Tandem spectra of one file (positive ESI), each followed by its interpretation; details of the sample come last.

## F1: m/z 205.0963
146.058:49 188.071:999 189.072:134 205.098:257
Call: Likely Tryptophan, NC(Cc1c[nH]c2ccccc12)C(=O)O (C11H12N2O2, [M+H]+). Class: Indoles and derivatives. Confidence 0.78. RT 48 s.
Structure candidates for C11H12N2O2 [M+H]+, most likely first: Tryptophan, NC(Cc1c[nH]c2ccccc12)C(=O)O: 0.78; other: 0.22
Annotated peaks: m/z 188.071 C11H10NO2+; m/z 205.098 C11H13N2O2+ (precursor)

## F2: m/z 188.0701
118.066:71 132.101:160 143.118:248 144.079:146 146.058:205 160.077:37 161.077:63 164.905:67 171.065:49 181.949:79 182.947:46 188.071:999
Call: Composition C11H10NO2+; not identified further. This scan alone may not settle the call. RT 49 s.

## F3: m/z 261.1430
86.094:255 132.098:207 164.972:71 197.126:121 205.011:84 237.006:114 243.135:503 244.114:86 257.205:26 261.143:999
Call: Composition C11H21N2O5+; not identified further. This scan alone may not settle the call. RT 50 s.

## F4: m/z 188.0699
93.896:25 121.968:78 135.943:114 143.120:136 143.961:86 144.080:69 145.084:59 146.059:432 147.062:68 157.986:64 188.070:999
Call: Composition C11H10NO2+; not identified further. RT 51 s.

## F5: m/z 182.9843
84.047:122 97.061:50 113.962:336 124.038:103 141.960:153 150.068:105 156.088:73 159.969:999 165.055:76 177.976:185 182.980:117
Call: Reads as inorganic or metal-containing ion. Confidence 0.80. RT 51 s.

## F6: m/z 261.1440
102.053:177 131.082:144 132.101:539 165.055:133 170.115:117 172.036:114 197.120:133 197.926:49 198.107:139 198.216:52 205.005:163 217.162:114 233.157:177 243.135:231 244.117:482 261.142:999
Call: Likely formula C11H20N2O5 ([M+H]+, ion C11H21N2O5+). Class: Carboxylic acids and derivatives. Confidence 0.84. RT 52 s.
Structure candidates for C11H20N2O5 [M+H]+, most likely first: gamma-Glu-Ile, CCC(C)C(NC(=O)CCC(N)C(=O)O)C(=O)O: 0.12; Glu-Leu, CC(C)CC(NC(=O)C(N)CCC(=O)O)C(=O)O: 0.11; gamma-Glutamylleucine, CC(C)CC(NC(=O)CCC(N)C(=O)O)C(=O)O: 0.10; 2-[[(4S)-4-amino-4-carboxybutanoyl]amino]hexanoic acid, CCCCC(NC(=O)CCC(N)C(=O)O)C(=O)O: 0.10; other: 0.57
Annotated peaks: m/z 102.053 C4H8NO2+; m/z 131.082 C5H11N2O2+; m/z 132.101 C6H14NO2+; m/z 165.055 C9H9O3+; m/z 243.135 C11H19N2O4+; m/z 244.117 C11H18NO5+; m/z 261.142 C11H21N2O5+ (precursor)

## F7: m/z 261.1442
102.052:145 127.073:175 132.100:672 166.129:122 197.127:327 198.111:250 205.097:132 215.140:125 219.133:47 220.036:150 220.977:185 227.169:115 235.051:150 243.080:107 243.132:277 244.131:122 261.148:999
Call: Neutral losses: CH2O2 to 215.140, CH2O2 + H2O to 197.127, C5H7NO3 to 132.100. Tentative formulas, best first: C11H21N2O5+, score 0.87. The first would be C11H20N2O5 as [M+H]+. Under C11H21N2O5+: main product ions: 243.132 C11H19N2O4+, 219.133 C9H19N2O4+, 215.140 C10H19N2O3+, 198.111 C10H16NO3+, 197.127 C10H17N2O2+, 132.100 C6H14NO2+. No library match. RT 53 s.

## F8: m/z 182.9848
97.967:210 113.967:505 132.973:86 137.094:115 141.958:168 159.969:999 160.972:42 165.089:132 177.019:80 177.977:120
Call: Reads as inorganic or metal-containing ion. Confidence 0.80. RT 54 s.

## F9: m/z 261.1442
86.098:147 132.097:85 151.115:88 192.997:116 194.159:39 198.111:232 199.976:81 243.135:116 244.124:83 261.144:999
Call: Likely formula C11H20N2O5 ([M+H]+, ion C11H21N2O5+). RT 59 s.

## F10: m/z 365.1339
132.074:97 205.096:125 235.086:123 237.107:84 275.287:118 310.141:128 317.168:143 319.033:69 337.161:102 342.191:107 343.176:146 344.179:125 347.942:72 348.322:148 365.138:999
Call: Best ion formula, uncertain: C20H22NaO5+. Another ion of the same compound would help confirm this. RT 61 s.

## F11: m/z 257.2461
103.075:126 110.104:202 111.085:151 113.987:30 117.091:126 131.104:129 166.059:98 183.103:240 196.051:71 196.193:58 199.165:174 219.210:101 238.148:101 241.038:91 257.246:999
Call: Composition C16H33O2+; not identified further. This scan alone may not settle the call. RT 62 s.

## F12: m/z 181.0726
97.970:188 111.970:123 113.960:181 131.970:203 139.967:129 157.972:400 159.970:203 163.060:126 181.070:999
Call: Reads as inorganic or metal-containing ion. This scan alone may not settle the call. Confidence 0.71. RT 64 s.

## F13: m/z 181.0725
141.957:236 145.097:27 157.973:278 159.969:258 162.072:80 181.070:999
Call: Reads as inorganic or metal-containing ion. This scan alone may not settle the call. Confidence 0.61. RT 65 s.

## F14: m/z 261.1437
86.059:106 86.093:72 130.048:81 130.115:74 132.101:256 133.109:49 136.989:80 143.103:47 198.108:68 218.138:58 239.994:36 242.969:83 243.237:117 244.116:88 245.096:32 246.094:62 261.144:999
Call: Tentatively gamma-Glutamylleucine, CC(C)CC(NC(=O)CCC(N)C(=O)O)C(=O)O or a related isomer (C11H20N2O5, [M+H]+). RT 66 s.

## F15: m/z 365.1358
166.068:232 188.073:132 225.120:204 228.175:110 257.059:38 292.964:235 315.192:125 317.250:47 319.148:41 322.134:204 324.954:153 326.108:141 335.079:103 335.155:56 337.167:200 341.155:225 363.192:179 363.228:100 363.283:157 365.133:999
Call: Composition C20H22NaO5+; not identified further. Another ion of the same compound would help confirm this. Much of the strong signal is not assigned to this ion. RT 67 s.

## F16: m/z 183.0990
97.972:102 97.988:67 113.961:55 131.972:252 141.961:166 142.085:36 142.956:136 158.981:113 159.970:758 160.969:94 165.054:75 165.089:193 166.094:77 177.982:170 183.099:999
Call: Reads as inorganic or metal-containing ion. This scan alone may not settle the call. Confidence 0.78. RT 67 s.

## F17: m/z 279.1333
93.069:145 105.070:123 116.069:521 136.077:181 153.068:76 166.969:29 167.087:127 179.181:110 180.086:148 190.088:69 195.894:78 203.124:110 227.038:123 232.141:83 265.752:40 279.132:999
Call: Best ion formula, uncertain: C14H19N2O4+. This scan alone may not settle the call. RT 72 s.

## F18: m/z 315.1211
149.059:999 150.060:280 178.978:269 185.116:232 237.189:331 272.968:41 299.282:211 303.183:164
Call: Best ion formula, uncertain: C18H19O5+. This scan alone may not settle the call. RT 73 s.

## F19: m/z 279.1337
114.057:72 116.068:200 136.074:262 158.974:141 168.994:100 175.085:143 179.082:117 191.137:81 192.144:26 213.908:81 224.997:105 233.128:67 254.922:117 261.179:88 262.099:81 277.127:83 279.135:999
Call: Best ion formula, uncertain: C14H19N2O4+. This scan alone may not settle the call. RT 75 s.

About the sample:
Organism: Homo sapiens
MS platform: maXis
Preparation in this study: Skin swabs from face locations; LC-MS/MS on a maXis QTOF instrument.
Run details: treatment: no cleanser (washout, water only); material: facial skin swab; time: end of washout, week 4
Data set: Colgate facial cleanser longitudinal study Skin samples
Tags: Facial cleanser, skin, temporal
Repository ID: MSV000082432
